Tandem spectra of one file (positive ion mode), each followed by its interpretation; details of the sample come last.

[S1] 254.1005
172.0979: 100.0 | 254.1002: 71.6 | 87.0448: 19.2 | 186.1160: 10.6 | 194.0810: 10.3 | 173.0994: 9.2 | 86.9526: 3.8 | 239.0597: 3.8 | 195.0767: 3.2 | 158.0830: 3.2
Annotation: Tentatively 2-[acetyl(2-acetyloxyethyl)amino]ethyl acetate, CC(=O)OCCN(CCOC(C)=O)C(C)=O (C10H17NO5, [M+Na]+). A better scan would help confirm this. Elutes at 8.8 min.
Chance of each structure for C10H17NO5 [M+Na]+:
- 2-[acetyl(2-acetyloxyethyl)amino]ethyl acetate, CC(=O)OCCN(CCOC(C)=O)C(C)=O, p=0.52
- none of these, p=0.48
Assigned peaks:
- 254.1002: precursor
- 194.0810: C10H12NO3+ loss of H5NaO2
- 172.0979: C8H14NO3+ loss of C2H3NaO2
- 87.0448: C4H7O2+

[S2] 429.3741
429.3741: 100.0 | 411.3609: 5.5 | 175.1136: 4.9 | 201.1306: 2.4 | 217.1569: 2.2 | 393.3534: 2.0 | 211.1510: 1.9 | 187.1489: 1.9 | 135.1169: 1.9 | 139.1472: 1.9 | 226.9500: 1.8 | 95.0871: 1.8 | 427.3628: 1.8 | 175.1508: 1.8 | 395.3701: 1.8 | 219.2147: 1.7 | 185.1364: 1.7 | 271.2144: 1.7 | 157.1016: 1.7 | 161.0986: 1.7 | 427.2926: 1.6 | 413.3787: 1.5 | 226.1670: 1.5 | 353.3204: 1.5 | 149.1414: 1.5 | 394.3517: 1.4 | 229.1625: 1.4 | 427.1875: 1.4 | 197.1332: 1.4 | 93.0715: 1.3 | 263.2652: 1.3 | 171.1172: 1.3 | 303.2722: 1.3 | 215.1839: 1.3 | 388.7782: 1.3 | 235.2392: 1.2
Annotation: Ion formula probably C29H49O2+. Elutes at 8.9 min.

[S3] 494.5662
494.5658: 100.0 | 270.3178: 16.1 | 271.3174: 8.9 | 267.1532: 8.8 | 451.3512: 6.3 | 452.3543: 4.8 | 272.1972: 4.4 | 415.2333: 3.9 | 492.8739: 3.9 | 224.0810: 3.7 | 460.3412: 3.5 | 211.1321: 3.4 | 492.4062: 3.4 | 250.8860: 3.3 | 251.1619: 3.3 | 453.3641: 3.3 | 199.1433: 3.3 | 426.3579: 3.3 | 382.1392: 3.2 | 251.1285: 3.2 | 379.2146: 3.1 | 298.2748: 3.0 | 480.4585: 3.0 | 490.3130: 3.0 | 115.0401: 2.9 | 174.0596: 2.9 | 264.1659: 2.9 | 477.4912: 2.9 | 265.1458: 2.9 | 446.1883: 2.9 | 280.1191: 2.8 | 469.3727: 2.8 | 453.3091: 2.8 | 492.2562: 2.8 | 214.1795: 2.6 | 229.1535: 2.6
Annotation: Ion formula probably C34H72N+. Elutes at 8.9 min.

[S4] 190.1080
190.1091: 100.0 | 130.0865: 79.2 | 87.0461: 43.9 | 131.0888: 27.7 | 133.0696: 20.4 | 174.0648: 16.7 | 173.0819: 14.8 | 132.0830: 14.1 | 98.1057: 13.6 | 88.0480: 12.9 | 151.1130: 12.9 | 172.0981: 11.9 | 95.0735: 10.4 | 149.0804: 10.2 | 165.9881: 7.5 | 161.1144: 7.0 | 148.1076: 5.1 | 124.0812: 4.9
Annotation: Losses from the precursor: NH3 to 173.0819, H2O to 172.0981, C2H4O2 to 130.0865. Low-mass fragments fit 130.0865 C6H12NO2+. Elutes at 8.9 min.

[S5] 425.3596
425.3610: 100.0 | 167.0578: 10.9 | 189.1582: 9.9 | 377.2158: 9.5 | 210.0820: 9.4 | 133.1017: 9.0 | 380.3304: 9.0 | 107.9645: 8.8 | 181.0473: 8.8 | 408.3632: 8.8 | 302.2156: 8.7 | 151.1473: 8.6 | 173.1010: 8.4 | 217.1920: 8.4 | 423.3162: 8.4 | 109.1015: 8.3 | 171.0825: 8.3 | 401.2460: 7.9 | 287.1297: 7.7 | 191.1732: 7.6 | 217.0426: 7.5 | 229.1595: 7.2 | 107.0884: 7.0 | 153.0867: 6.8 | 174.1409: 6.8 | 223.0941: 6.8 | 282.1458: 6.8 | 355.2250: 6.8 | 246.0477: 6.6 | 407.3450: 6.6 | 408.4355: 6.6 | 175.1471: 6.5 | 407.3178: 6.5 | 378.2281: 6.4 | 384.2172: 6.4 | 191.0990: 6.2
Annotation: Ion formula probably C24H50NaO4+. This ion alone may not settle the call. Elutes at 8.9 min.

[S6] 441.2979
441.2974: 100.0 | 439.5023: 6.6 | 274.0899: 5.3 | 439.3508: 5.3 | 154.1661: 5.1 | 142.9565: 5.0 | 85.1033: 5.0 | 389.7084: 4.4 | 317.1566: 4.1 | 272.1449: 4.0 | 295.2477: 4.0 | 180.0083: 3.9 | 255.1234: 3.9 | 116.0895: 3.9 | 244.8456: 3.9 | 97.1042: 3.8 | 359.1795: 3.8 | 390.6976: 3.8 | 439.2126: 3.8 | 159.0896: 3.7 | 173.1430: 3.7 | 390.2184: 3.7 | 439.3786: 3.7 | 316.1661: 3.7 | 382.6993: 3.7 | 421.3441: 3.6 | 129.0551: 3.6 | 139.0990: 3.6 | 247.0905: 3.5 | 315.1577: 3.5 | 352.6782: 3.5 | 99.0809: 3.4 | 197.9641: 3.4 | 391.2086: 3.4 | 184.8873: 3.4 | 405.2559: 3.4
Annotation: Ion formula probably C26H42NaO4+. A better scan would help confirm this. Elutes at 9.0 min.

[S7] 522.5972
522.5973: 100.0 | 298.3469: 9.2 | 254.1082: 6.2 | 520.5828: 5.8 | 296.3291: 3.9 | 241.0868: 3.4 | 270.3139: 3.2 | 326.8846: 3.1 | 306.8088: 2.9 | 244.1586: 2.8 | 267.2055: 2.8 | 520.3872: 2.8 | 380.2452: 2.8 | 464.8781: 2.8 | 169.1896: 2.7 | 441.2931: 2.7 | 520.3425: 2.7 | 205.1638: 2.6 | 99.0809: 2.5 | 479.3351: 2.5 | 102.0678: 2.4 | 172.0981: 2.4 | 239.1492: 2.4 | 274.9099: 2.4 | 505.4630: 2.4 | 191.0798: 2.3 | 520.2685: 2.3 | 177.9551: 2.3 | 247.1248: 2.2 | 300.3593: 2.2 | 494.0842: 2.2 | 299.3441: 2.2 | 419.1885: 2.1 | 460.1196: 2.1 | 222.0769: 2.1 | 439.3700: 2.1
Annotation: Ion formula probably C36H76N+. Elutes at 9.0 min.

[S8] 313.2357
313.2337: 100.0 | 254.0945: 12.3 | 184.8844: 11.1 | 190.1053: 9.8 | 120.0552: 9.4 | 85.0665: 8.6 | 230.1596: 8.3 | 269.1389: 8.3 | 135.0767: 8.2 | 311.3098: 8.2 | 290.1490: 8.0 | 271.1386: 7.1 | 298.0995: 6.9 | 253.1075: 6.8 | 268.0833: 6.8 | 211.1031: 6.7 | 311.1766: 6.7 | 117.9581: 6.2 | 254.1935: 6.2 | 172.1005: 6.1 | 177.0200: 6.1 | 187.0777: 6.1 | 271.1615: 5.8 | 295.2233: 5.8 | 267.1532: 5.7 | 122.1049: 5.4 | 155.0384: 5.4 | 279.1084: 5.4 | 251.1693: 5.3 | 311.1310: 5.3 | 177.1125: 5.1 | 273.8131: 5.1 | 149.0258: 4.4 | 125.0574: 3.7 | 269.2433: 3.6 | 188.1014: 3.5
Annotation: Losses from the precursor: H2O to 295.2233. Low-mass fragments fit 120.0552 C6H6N3+. Elutes at 9.1 min.

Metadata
Species: Homo sapiens
Mass spectrometer: maXis
Study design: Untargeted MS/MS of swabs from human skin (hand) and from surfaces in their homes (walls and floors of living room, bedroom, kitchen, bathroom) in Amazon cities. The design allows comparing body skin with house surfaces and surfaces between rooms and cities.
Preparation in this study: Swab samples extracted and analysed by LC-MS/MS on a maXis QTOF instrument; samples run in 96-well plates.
Material: skin of right hand
Title: Amazon skin and environmental samples
